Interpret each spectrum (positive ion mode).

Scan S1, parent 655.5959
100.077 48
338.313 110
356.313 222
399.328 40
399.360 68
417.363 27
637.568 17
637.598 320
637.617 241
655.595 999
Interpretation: Ion formula probably C39H79N2O5+. RT = 35.9 min

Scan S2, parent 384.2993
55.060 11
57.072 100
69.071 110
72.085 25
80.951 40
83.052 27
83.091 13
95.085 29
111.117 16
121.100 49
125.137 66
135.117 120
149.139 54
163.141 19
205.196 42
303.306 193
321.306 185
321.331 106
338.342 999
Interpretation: By mass alone: 135.117 C10H15+, 69.071 C5H9+. No confident formula. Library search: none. RT = 35.9 min

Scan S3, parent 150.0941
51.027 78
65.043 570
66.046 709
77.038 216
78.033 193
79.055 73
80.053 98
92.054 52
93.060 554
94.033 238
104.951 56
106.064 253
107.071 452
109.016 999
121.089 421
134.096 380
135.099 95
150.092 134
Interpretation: By mass alone: 79.055 C6H7+. No confident formula. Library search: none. RT = 36.0 min

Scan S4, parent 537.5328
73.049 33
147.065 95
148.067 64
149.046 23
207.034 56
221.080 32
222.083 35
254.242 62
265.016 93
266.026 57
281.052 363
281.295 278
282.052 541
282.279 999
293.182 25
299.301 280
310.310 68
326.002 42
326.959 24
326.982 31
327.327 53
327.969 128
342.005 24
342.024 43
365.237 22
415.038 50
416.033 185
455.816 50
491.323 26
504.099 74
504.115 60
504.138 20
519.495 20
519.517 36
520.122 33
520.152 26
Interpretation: Likely formula C34H68N2O2 ([M+H]+, ion C34H69N2O2+). RT = 36.0 min

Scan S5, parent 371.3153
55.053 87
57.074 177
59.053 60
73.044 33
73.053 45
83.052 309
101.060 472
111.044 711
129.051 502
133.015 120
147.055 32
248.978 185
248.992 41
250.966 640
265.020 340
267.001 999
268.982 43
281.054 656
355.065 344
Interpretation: Likely siloxane background ion. (p = 0.95). RT = 36.0 min

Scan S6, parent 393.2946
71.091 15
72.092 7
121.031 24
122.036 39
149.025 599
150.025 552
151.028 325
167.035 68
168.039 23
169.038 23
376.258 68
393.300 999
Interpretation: Ion formula probably C22H42NaO4+. This ion alone may not settle the call. Some main peaks are unassigned, so the spectrum may be mixed. RT = 36.0 min

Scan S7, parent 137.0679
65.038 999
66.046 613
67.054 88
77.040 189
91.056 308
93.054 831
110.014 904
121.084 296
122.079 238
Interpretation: By mass alone: 93.054 C3H9O3+, 67.054 C5H7+. No confident formula. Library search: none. RT = 36.1 min

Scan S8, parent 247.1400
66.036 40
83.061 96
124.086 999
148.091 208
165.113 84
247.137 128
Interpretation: By mass alone: 83.061 C4H7N2+. Candidate ion formulas, none certain: C9H19N4O4+ (score 0.16, explains 71%). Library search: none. RT = 36.1 min

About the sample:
Source given for the study: vinegar
Instrument: Agilent 5977B,  TripleTOF5600
Material: commercial vinegar
Data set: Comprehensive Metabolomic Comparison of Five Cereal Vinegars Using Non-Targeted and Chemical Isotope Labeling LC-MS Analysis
Tags: GC-MS, LC-MS
Repository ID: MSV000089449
